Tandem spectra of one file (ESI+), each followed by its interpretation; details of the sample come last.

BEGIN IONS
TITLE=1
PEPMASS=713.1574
127.0419 5
303.0512 100 C15H11O7+
304.0540 15
465.1030 16 C21H21O12+
END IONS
[M+H]+ of C30H32O20; a weak lead is O=C(O)CC(=O)OCC1OC(Oc2c(-c3ccc(OC4OC(CO)C(O)C(O)C4O)c(O)c3)oc3cc(O)cc(O)c3c2=O)C(O)C(O)C1O or something close to it. (p = 0.53). RT = 3.3 min.
Chance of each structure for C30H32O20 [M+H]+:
- 0.13 O=C(O)CC(=O)OCC1OC(Oc2c(-c3ccc(OC4OC(CO)C(O)C(O)C4O)c(O)c3)oc3cc(O)cc(O)c3c2=O)C(O)C(O)C1O
- 0.87 none of these

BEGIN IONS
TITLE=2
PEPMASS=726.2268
163.0401 92 C9H7O3+
164.0425 8
355.1047 21 C16H19O9+
356.1064 4
374.0757 6 C14H16NO11+
377.0852 100 C25H13O4+
378.0884 5
END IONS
Tentatively Chlorogenic Acid, O=C(C=Cc1ccc(O)c(O)c1)OC1CC(O)(C(=O)O)CC(O)C1O (C16H18O9, [2M+NH4]+). Another ion of the same compound would help confirm this. (p = 0.59). RT = 2.2 min

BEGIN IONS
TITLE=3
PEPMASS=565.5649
281.2966 22 C18H37N2+
282.2811 85 C18H36NO+
283.2429 6
283.2825 21
299.3069 38 C18H39N2O+
309.3264 25 C20H41N2+
310.3132 100 C20H40NO+
311.3156 32
327.3391 34 C20H43N2O+
328.3412 9
565.5673 14 precursor
END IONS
Likely N-[2-(hexadecanoylamino)ethyl]octadecanamide, CCCCCCCCCCCCCCCCCC(=O)NCCNC(=O)CCCCCCCCCCCCCCC or a close isomer (C36H72N2O2, [M+H]+). (p = 0.73). RT = 13.0 min.
Chance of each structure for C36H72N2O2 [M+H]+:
- 0.73 N-[2-(hexadecanoylamino)ethyl]octadecanamide, CCCCCCCCCCCCCCCCCC(=O)NCCNC(=O)CCCCCCCCCCCCCCC
- 0.27 none of these

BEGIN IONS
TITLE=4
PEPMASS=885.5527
547.2352 72 C33H31N4O4+
548.2392 21
549.2430 6
579.2593 7
606.2471 28
607.2568 100 C35H35N4O6+
608.2583 38
609.2687 9
858.5685 5
885.5527 59 precursor
END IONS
Ion C55H73N4O6+, likely [M+H]+ of C55H72N4O6; structure open. (p = 0.90). RT = 12.9 min.
Chance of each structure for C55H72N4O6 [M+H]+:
- 0.30 C=CC1=C(C)C2=NC1=CC1=NC(=C(CC)C1=CO)C=c1[nH]c3c(c1C)C(=O)C(C(=O)OC)C=3C1=NC(=C2)C(C)C1CCC(=O)OCC=C(C)CCCC(C)CCCC(C)CCCC(C)C
- 0.07 C=CC1=C(C)C2=NC1=CC1=NC(=CC3=NC4=C(C5=NC(=C2)C(C)C5CCC(=O)OCC=C(C)CCCC(C)CCCC(C)CCCC(C)C)C(O)(C(=O)OC)C(=O)C4=C3C)C(CC)=C1C
- 0.04 C=CC1=C2C=C3N=C(C=c4[nH]c5c(c4C)C(=O)C(C(=O)OC)C=5C4=NC(=CC(=N2)C1=CO)C(C)C4CCC(=O)OCC=C(C)CCCC(C)CCCC(C)CCCC(C)C)C(CC)=C3C
- 0.59 none of these

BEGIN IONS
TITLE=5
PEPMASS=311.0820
92.0507 21 C6H6N+ (*c1ccc(N)cc1)
108.0451 39 C6H6NO+
127.0513 4 C5H7N2O2+
154.0628 9 C6H8N3O2+ (*Nc1cc(OC)nc(OC)n1)
155.0694 8
156.0123 39 C6H6NO2S+ (*S(=O)(=O)c1ccc(N)cc1)
156.0779 100 C6H10N3O2+ (*Nc1cc(OC)nc(OC)n1)
157.0789 6
173.0583 7 C6H9N2O4+
218.0231 10
230.0793 6
245.1047 11 C12H13N4O2+ loss of H2O2S
311.0824 20 precursor
END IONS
[M+H]+ of C12H14N4O4S, probably Sulfadimethoxine, COc1cc(NS(=O)(=O)c2ccc(N)cc2)nc(OC)n1. (p = 0.79). RT = 4.4 min.
Chance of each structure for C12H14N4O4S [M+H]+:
- 0.79 Sulfadimethoxine, COc1cc(NS(=O)(=O)c2ccc(N)cc2)nc(OC)n1
- 0.09 sulphamoprine, COc1cc(OC)nc(NS(=O)(=O)c2ccc(N)cc2)n1
- 0.05 Sulfadoxine, COc1ncnc(NS(=O)(=O)c2ccc(N)cc2)c1OC
- 0.07 none of these

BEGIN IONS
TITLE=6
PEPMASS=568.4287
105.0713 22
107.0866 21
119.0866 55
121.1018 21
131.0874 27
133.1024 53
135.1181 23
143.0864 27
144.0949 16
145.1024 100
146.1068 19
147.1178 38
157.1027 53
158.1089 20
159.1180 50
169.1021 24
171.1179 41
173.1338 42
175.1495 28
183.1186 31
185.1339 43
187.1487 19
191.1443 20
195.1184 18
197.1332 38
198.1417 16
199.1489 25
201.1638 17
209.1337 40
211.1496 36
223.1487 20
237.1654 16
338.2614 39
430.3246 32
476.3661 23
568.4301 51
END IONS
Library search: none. Formula: undetermined. Small ions: 157.1027 C12H13+, 145.1024 C11H13+, 135.1181 C10H15+, 133.1024 C10H13+, 119.0866 C9H11+, 107.0866 C8H11+, 105.0713 C8H9+. RT = 9.6 min

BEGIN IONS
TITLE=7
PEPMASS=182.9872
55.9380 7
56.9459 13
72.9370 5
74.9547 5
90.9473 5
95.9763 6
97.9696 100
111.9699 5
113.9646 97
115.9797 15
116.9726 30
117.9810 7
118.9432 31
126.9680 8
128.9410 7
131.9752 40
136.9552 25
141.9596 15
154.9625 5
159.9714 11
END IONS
Reads as inorganic or metal-containing ion. (p = 0.80). RT = 13.4 min

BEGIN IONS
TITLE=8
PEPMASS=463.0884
287.0562 100 C15H11O6+
288.0597 19
303.0509 11 C15H11O7+
END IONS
The ion is C21H19O12+. A better scan would help confirm this. (p = 0.97). RT = 3.8 min.
Chance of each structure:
- 0.09 O=C(O)C1OC(Oc2cc3c(O)cc(O)cc3[o+]c2-c2ccc(O)c(O)c2)C(O)C(O)C1O as [M]+
- 0.05 O=C(O)C1OC(Oc2cc(O)c3cc(O)c(-c4ccc(O)c(O)c4)[o+]c3c2)C(O)C(O)C1O as [M]+
- 0.03 Luteolin 7-glucuronide, O=C(O)C1OC(Oc2cc(O)c3c(=O)cc(-c4ccc(O)c(O)c4)oc3c2)C(O)C(O)C1O as [M+H]+
- 0.83 none of these

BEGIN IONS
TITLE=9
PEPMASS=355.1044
117.0354 7 C8H5O+
135.0437 15 C8H7O2+
145.0278 14 C9H5O2+
163.0396 100 C9H7O3+
181.0452 5
END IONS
Tentatively Chlorogenic Acid, O=C(C=Cc1ccc(O)c(O)c1)OC1CC(O)(C(=O)O)CC(O)C1O (C16H18O9, [M+H]+). Likely class: Cinnamic acids and derivatives. (p = 0.69). RT = 2.0 min.
Chance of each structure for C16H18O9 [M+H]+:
- 0.69 Chlorogenic Acid, O=C(C=Cc1ccc(O)c(O)c1)OC1CC(O)(C(=O)O)CC(O)C1O
- 0.04 Cryptochlorogenic acid, O=C(C=Cc1ccc(O)c(O)c1)OC1C(O)CC(O)(C(=O)O)CC1O
- 0.27 none of these

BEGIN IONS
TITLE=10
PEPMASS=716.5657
239.2393 4 C16H31O+
247.2446 6 C18H31+
264.2701 12 C18H34N+
272.2591 11 C16H34NO2+
282.2785 21 C18H36NO+
283.2820 5
518.4971 8 C34H64NO2+
536.5045 100 C34H66NO3+
537.5082 35
554.5115 30
555.5179 12 C38H67O2+
573.4891 4 C37H65O4+
575.5009 37
576.5072 18
577.5049 6
END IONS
Ion C40H78NO9+, likely [M+H]+ of C40H77NO9; structure open. A better scan would help confirm this. (p = 0.76). RT = 10.1 min

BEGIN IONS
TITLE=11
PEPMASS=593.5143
95.0869 6 C7H11+
109.1034 8 C8H13+
161.1328 4 C12H17+
203.0518 4
239.2360 9
245.2252 8
257.2488 6 C16H33O2+
263.2365 11 C18H31O+
313.2753 98 C19H37O3+
314.2777 18
337.2759 100 C21H37O3+
338.2785 26
575.5056 28 C37H67O4+ loss of H2O
576.5118 14
END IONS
Ion formula probably C37H69O5+. RT = 10.6 min

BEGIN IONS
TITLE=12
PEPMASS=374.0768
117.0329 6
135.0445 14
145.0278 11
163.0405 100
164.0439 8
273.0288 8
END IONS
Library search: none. Candidate ion formulas, none certain: C13H17N3O8P+ (100% of fragment height). RT = 2.1 min

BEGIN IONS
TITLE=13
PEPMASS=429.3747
137.0983 5 C9H13O+
139.0731 4
149.0997 11
163.1142 14 C11H15O+
164.0841 16
165.0920 100 C10H13O2+
166.0953 10
175.1129 5 C12H15O+
177.0923 11 C11H13O2+
191.1080 15 C12H15O2+
203.0534 5
205.1253 12 C13H17O2+
215.1455 6 C15H19O+
219.1409 7 C14H19O2+
233.1540 7 C15H21O2+
411.3616 4 C29H47O+ loss of H2O
427.3409 5
429.3801 11 precursor
END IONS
Ion C29H49O2+, likely [M+H]+ of C29H48O2; structure open. (p = 0.73). RT = 10.4 min.
Chance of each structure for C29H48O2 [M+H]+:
- 0.30 C=C(C)CCCC(C)CCCC(C)CCCC1(C)CCc2c(C)c(O)c(C)c(C)c2O1
- 0.03 C=C(C)C(CCC(C)CCCC(C)C)CCC1(C)CCc2c(C)c(O)c(C)c(C)c2O1
- 0.67 none of these

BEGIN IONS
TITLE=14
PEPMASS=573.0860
227.0532 5
271.0441 17
272.0472 4
303.0512 55
304.0514 8
324.0251 25
325.0330 42 C15H10NaO7+
326.0364 9
359.0060 4
377.0207 15 C16H9O11+
378.0244 3
395.0312 16 C16H11O12+
396.0325 4
487.0864 13 C21H20NaO12+ loss of C3H2O3
488.0899 4
503.0515 7
521.0627 5
522.0659 2
527.0526 3 C22H16NaO14+ loss of C2H6O
529.0939 30 C23H22NaO13+ loss of CO2
530.0999 9
573.0857 100 precursor
END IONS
Likely Quercetin 3-O-malonylglucoside, O=C(O)CC(=O)OCC1OC(Oc2c(-c3ccc(O)c(O)c3)oc3cc(O)cc(O)c3c2=O)C(O)C(O)C1O or a close isomer (C24H22O15, [M+Na]+). (p = 0.88). RT = 3.9 min

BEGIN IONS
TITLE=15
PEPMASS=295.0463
117.0353 9 C8H5O+
135.0462 25 C8H7O2+
145.0292 20 C9H5O2+
163.0402 100 C9H7O3+
164.0433 11
END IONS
The ion is C13H11O8+. (p = 1.00). RT = 3.7 min.
Chance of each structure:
- 0.30 caftaric acid, O=C(C=Cc1ccc(O)c(O)c1)OC(C(=O)O)C(O)C(=O)O as [M+H-H2O]+
- 0.08 O=C(O)C=C(OC(=O)C=Cc1ccc(O)c(O)c1)C(=O)O as [M+H]+ (in silico)
- 0.62 none of these

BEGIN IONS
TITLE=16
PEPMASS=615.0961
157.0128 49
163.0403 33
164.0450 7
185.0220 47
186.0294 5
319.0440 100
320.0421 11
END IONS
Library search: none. Candidate ion formulas, none certain: C26H24NaO16+ (100% of fragment height). RT = 3.2 min

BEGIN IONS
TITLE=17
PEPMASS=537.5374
281.2951 17 C18H37N2+
282.2815 100 C18H36NO+
283.2847 21
299.3079 26 C18H39N2O+
300.3061 6
537.5339 7 precursor
END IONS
[M+H]+ of C34H68N2O2; a weak lead is N-[2-(hexadecanoylamino)ethyl]hexadecanamide, CCCCCCCCCCCCCCCC(=O)NCCNC(=O)CCCCCCCCCCCCCCC or something close to it. (p = 0.68). RT = 11.9 min.
Chance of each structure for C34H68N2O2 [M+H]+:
- 0.68 N-[2-(hexadecanoylamino)ethyl]hexadecanamide, CCCCCCCCCCCCCCCC(=O)NCCNC(=O)CCCCCCCCCCCCCCC
- 0.32 none of these

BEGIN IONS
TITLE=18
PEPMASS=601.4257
93.0712 5 C7H9+
119.0876 6 C9H11+
123.0819 6 C8H11O+
133.1008 4 C10H13+
134.1064 5
135.0824 6 C9H11O+
145.1015 11 C11H13+
147.0803 10 C10H11O+
151.0773 11 C9H11O2+
157.1015 11 C12H13+
159.1172 10 C12H15+
161.1330 5 C12H17+
163.1143 6 C11H15O+
165.0926 54 C10H13O2+
169.1034 5 C13H13+
171.1165 6 C13H15+
181.1226 5 C11H17O2+
185.1331 5 C14H17+
203.1423 23
207.1395 5 C13H19O2+
209.1353 5 C16H17+
211.1493 5 C16H19+
221.1550 100 C14H21O2+
222.1579 14
247.1698 5 C16H23O2+
286.1924 5
287.2011 7 C19H27O2+
340.2390 10
352.2406 7
365.2484 6 C25H33O2+
440.2946 8
491.3551 6 C33H47O3+
520.3542 5
521.3631 7 C34H49O4+ loss of C6H8
583.4141 8 C40H55O3+ loss of H2O
601.4239 9 precursor
END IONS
Ion formula probably C40H57O4+. (p = 0.79). RT = 9.1 min

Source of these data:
Source given for the study: food metagenome
Mass spectrometer: maXis
Preparation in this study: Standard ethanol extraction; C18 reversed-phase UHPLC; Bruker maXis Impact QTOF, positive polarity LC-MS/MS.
Extract: ethanol
Material: LEAF curly leaf lettuce
Method: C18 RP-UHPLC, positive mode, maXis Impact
Data set: GFOP - Food - Plate20 fruit/veg
